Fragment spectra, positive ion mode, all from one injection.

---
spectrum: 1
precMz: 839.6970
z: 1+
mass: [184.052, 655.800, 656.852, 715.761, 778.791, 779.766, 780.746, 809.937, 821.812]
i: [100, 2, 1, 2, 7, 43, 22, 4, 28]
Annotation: Likely formula C49H95N2O6P ([M+H]+, ion C49H96N2O6P+). Class: Sphingolipids. A better scan would help confirm this. Retention 23.4 min.

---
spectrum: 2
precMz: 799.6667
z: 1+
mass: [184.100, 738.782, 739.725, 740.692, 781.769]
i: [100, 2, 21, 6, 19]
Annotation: Lipid SM 41:2;O2 (C46H91N2O6P, [M+H]+); chains and positions are not fixed. A better scan would help confirm this. Retention 23.1 min.

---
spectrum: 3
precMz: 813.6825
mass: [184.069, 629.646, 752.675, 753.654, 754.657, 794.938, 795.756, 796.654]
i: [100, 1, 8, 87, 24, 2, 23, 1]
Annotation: Tentative composition C47H94N2O6P+. Retention 23.7 min.

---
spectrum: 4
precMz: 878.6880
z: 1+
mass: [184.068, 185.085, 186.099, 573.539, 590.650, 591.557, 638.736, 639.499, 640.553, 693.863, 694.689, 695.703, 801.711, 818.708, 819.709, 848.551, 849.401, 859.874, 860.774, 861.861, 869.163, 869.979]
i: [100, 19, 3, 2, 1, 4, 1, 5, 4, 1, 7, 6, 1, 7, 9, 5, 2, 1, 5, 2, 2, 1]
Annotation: Tentative composition C52H95NO7P+. The selected precursor is its M+2 isotope peak. Retention 23.1 min.

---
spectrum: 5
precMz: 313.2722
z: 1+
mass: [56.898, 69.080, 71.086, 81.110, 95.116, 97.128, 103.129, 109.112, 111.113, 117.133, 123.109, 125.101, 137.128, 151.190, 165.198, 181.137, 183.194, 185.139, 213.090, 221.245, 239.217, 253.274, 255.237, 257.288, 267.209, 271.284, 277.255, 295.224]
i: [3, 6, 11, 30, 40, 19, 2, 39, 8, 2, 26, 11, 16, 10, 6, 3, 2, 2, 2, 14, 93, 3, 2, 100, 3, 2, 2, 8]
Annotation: Composition C19H37O3+; not identified further. A better scan would help confirm this. Much of the strong signal is not assigned to this ion. Retention 23.4 min.

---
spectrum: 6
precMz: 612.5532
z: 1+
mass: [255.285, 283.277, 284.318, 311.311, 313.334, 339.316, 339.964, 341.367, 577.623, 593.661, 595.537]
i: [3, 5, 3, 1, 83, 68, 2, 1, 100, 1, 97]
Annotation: Tentative composition C37H74NO5+. A better scan would help confirm this. Retention 23.3 min.

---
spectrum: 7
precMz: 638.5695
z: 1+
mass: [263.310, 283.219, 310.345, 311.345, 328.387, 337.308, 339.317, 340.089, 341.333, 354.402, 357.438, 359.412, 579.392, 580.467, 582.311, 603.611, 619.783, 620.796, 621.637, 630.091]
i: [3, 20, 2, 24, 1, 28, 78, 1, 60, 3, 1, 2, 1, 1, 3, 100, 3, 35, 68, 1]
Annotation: Tentative composition C39H76NO5+. A better scan would help confirm this. Much of the strong signal is not assigned to this ion. Retention 23.5 min.

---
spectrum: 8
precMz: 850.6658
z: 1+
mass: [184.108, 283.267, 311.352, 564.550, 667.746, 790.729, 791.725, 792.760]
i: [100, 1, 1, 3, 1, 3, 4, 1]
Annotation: Tentative composition C50H93NO7P+. A better scan would help confirm this. Retention 22.9 min.

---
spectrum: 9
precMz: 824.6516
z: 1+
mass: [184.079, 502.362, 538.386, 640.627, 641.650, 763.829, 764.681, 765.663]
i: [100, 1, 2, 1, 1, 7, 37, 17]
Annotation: Tentative composition C48H91NO7P+. A better scan would help confirm this. Much of the strong signal is not assigned to this ion. Retention 23.0 min.

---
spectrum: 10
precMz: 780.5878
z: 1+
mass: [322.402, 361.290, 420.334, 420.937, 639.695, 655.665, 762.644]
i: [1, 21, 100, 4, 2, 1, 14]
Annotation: Tentative composition C45H83NO7P+. Class: Glycerophospholipids. A better scan would help confirm this. Retention 23.1 min.

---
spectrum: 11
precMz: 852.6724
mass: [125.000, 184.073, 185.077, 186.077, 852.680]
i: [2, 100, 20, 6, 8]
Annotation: Likely the lipid PC O-42:5 (C50H92NO7P, [M+H]+). The selected precursor is its M+2 isotope peak. Retention 22.9 min.

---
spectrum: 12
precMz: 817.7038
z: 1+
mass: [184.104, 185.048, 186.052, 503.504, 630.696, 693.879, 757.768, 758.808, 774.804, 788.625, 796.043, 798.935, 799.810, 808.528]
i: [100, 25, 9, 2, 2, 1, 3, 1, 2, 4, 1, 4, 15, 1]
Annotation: Tentative composition C47H96N2O6P+. The selected precursor is its M+2 isotope peak. Retention 23.6 min.

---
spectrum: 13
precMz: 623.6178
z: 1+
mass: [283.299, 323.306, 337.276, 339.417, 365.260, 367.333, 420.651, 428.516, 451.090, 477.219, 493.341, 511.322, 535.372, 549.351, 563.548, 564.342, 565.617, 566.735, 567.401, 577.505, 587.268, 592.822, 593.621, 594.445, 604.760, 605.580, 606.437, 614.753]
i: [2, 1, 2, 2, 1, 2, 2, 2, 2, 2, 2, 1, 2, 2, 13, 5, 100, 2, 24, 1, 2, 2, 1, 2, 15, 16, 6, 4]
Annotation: Likely inorganic or metal-containing ion. A better scan would help confirm this. Retention 22.9 min.

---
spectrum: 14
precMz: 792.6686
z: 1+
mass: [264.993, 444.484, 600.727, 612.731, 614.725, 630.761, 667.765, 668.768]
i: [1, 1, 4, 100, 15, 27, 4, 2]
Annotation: Composition C48H90NO7+; not identified further. A better scan would help confirm this. Much of the strong signal is not assigned to this ion. Retention 23.5 min.

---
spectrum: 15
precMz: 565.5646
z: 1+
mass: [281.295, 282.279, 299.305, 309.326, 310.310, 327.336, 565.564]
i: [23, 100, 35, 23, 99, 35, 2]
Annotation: [M+H]+ of C36H72N2O2; probably N-[2-(hexadecanoylamino)ethyl]octadecanamide, CCCCCCCCCCCCCCCCCC(=O)NCCNC(=O)CCCCCCCCCCCCCCC or a near isomer. Class: Fatty Acyls. Retention 22.9 min.
Chance of each structure for C36H72N2O2 [M+H]+: N-[2-(hexadecanoylamino)ethyl]octadecanamide, CCCCCCCCCCCCCCCCCC(=O)NCCNC(=O)CCCCCCCCCCCCCCC 73%; other 27%

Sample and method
MS platform: LTQ Velos ETD
Method: LC-MS/MS lipidomics positive mode
Run type: pooled QC
Dataset: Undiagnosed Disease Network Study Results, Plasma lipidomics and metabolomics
